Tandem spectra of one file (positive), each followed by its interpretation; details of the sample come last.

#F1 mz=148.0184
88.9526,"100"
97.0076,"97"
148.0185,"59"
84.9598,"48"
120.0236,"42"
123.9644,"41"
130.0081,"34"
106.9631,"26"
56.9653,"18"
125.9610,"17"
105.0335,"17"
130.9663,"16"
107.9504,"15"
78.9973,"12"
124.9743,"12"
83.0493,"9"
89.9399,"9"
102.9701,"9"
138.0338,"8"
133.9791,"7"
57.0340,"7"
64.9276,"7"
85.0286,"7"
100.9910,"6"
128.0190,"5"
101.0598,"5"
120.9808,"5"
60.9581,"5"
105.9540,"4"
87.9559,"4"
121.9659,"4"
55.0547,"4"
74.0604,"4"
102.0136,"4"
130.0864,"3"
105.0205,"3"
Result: Mass differences fit H2O to 130.0081, CO to 120.0236. Fragments with one fitting formula: 85.0286 C4H5O2+, 83.0493 C5H7O+, 57.0340 C3H5O+. Retention 0.2 min.

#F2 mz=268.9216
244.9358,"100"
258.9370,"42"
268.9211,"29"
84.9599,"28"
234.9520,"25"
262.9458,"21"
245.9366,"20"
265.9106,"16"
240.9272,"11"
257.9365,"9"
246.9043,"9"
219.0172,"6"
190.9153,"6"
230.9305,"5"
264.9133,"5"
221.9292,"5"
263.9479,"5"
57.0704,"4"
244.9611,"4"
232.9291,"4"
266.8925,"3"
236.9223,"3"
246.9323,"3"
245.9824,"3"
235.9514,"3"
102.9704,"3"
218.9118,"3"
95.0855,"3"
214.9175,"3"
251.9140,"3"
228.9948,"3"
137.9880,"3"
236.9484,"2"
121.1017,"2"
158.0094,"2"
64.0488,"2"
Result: Reads as inorganic or metal-containing ion. (p = 0.80). Retention 0.2 min.

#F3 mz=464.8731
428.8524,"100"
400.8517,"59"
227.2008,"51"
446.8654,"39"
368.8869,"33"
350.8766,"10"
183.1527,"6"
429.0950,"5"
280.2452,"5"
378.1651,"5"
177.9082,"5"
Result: Reads as inorganic or metal-containing ion. (p = 0.80). Retention 0.2 min.

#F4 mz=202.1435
184.1332,"100" <C10H18NO2+ (loss of H2O)>
84.9598,"24"
156.1748,"24"
184.9695,"23"
202.1441,"17" <C10H20NO3+ precursor>
156.1385,"13" <C9H18NO+ (loss of CH2O2)>
161.0023,"13"
86.0964,"9" <C5H12N+ (loss of C5H8O3)>
175.0280,"8"
56.9652,"7"
157.0177,"7"
102.0914,"6" <C5H12NO+ (loss of C5H8O2)>
178.9758,"5"
193.9458,"5"
148.0186,"5"
102.9702,"5"
84.0807,"5" <C5H10N+ (loss of C5H10O3)>
185.1377,"5"
174.9847,"4"
128.1069,"4" <C7H14NO+ (loss of C3H6O2)>
179.0112,"4"
110.0965,"4" <C7H12N+ (loss of C3H8O3)>
133.0077,"4"
95.0490,"4"
72.0811,"3"
70.0654,"3"
160.0760,"3"
121.0648,"3"
130.0081,"3"
114.0911,"3"
156.1020,"2"
100.1120,"2"
162.0067,"2"
131.9741,"2"
183.9850,"2"
62.0604,"2"
Result: Ion formula probably C10H20NO3+. (p = 0.88). Retention 0.2 min.

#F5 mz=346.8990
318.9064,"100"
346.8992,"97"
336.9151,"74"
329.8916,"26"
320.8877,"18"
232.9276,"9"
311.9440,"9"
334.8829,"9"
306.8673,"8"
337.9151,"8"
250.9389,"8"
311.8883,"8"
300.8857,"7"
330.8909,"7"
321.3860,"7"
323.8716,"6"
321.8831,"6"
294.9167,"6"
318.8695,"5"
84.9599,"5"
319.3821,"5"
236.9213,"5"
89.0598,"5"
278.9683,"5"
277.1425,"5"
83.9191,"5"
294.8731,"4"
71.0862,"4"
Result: Reads as inorganic or metal-containing ion. (p = 0.80). Retention 0.2 min.

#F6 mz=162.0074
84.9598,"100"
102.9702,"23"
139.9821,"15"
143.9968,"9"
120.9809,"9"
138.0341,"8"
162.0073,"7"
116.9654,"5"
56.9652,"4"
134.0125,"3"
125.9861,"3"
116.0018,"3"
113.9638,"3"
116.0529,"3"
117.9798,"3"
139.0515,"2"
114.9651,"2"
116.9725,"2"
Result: Reads as inorganic or metal-containing ion. (p = 0.80). Retention 0.2 min.

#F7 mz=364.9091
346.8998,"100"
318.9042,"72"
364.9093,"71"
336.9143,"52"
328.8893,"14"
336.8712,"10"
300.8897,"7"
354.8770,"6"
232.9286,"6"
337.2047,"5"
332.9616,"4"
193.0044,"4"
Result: Reads as inorganic or metal-containing ion. (p = 0.80). Retention 0.2 min.

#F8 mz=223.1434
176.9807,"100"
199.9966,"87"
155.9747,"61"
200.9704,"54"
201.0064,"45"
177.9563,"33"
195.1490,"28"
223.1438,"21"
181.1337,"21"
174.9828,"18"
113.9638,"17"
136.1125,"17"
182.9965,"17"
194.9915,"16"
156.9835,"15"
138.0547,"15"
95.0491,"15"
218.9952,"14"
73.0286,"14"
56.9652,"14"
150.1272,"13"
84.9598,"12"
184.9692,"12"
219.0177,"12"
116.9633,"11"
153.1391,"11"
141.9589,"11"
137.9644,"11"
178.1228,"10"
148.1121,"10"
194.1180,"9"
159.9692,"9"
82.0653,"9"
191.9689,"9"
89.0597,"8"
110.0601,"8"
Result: Ion formula probably C12H19N2O2+. A better scan would help confirm this. Some main peaks are unassigned, so the spectrum may be mixed. Retention 0.2 min.

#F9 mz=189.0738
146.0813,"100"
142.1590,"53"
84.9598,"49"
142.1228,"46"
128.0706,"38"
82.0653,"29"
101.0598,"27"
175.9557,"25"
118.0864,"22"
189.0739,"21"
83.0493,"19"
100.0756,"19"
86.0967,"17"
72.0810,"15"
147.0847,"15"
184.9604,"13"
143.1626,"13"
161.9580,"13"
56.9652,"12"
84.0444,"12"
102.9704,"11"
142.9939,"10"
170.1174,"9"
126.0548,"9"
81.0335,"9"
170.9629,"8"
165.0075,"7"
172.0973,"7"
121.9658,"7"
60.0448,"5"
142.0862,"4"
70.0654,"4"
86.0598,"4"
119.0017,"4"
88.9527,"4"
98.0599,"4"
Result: Fragments with one fitting formula: 101.0598 C5H9O2+, 84.0444 C4H6NO+, 82.0653 C5H8N+, 81.0335 C5H5O+. Retention 0.2 min.

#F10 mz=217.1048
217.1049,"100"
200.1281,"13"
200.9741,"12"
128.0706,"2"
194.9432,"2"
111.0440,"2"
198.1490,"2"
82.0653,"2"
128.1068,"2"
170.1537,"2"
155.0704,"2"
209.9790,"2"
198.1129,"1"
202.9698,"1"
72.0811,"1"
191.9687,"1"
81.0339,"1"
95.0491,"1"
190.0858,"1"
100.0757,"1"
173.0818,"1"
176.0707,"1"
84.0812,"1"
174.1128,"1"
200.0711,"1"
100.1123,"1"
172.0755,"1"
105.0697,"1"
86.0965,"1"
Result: Reads as inorganic or metal-containing ion. A better scan would help confirm this. (p = 0.78). Retention 0.2 min.

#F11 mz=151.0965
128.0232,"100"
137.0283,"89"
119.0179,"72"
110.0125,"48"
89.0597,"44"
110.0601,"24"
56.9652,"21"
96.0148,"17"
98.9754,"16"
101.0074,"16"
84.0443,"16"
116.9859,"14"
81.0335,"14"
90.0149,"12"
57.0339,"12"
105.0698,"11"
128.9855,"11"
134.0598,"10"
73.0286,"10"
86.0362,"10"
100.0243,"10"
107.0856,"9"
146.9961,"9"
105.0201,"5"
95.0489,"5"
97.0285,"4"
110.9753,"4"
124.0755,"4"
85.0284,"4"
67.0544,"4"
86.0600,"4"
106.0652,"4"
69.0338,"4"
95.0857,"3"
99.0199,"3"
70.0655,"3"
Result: Composition C6H15O4+; not identified further. Some main peaks are unassigned, so the spectrum may be mixed. Retention 0.2 min.

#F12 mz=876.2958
388.1225,"100"
365.1053,"64" <C12H22NaO11+>
203.0528,"53" <C6H12NaO6+>
208.0585,"45" <C8H11NNaO4+>
406.1335,"43"
876.2944,"38" <C32H55NNaO25+ precursor>
550.1740,"32" <C20H33NNaO15+>
226.0690,"32" <C8H13NNaO5+>
730.2404,"25"
138.0551,"13" <C7H8NO2+>
568.1834,"12" <C20H35NNaO16+>
349.1102,"9" <C12H22NaO10+>
534.1782,"9" <C20H33NNaO14+>
244.0796,"9" <C8H15NNaO6+>
185.0425,"9" <C6H10NaO5+>
331.1002,"7" <C12H20NaO9+>
445.1642,"7" <C27H25O6+>
197.1476,"6"
389.1268,"6"
141.8706,"5"
60.0431,"4"
Result: Ion C32H55NNaO25+, likely [M+Na]+ of C32H55NO25; structure open. Class: Organooxygen compounds. (p = 0.97). Retention 0.3 min.
Chance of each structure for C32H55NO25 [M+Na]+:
  Lacto-N-fucopentaose V, CC(=O)NC1C(OC2C(O)C(CO)OC(OC(C(O)CO)C(OC3OC(C)C(O)C(O)C3O)C(O)C=O)C2O)OC(CO)C(O)C1OC1OC(CO)C(O)C(O)C1O: 0.20
  CC(=O)NC1C(OC2C(O)C(CO)OC(OC3C(CO)OC(O)C(O)C3OC3OC(C)C(O)C(O)C3O)C2O)OC(CO)C(O)C1OC1OC(CO)C(O)C(O)C1O: 0.17
  CC(=O)NC1C(OC2C(O)C(CO)OC(OC3C(CO)OC(O)C(O)C3O)C2O)OC(CO)C(OC2OC(C)C(O)C(O)C2O)C1OC1OC(CO)C(O)C(O)C1O: 0.11
  CC(=O)NC1C(OC2C(O)C(CO)OC(OC3C(CO)OC(OC4OC(C)C(O)C(O)C4O)C(O)C3O)C2O)OC(CO)C(O)C1OC1OC(CO)C(O)C(O)C1O: 0.06
  not listed: 0.46

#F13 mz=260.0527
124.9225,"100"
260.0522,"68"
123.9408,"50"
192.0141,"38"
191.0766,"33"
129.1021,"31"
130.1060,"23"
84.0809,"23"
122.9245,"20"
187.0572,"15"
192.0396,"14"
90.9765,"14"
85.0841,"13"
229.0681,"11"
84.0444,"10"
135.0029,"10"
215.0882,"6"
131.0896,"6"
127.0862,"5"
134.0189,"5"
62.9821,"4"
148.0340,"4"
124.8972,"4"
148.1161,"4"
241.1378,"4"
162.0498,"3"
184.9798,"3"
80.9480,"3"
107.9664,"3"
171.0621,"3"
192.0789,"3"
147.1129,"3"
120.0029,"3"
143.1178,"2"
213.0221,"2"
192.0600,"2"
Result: Fragments with one fitting formula: 84.0444 C4H6NO+. Retention 0.3 min.

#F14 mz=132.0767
90.0549,"100" <C3H8NO2+ (loss of CH2N2)>
132.0768,"57" <C4H10N3O2+ precursor>
86.0965,"38"
114.0913,"9"
72.0810,"5"
69.0701,"3"
87.0553,"3"
91.0582,"2"
114.0662,"2"
Result: [M+H]+ of C4H9N3O2, probably Creatine, CN(CC(=O)O)C(=N)N. Class: Carboxylic acids and derivatives. (p = 0.88). Retention 0.3 min.
Chance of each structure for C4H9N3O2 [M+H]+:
  Creatine, CN(CC(=O)O)C(=N)N: 0.88
  not listed: 0.12

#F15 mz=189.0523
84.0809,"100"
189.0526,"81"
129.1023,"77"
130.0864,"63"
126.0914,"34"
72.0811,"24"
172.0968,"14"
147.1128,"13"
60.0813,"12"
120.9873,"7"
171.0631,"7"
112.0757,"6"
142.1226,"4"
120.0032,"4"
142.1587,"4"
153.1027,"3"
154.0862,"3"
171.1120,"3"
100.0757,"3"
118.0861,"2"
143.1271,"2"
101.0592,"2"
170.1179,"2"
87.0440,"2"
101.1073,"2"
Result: Fragments with one fitting formula: 112.0757 C6H10NO+, 84.0809 C5H10N+, 72.0811 C4H10N+, 60.0813 C3H10N+. Retention 0.3 min.

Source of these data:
Organism or sample type: Homo sapiens
Mass spectrometer: Q Exactive
Study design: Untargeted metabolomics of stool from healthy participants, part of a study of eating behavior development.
Extract: ethanol-water (9:1)
Clinical group: healthy
Material: stool
Method: C18 RP-UHPLC, Q Exactive, positive mode
Dataset: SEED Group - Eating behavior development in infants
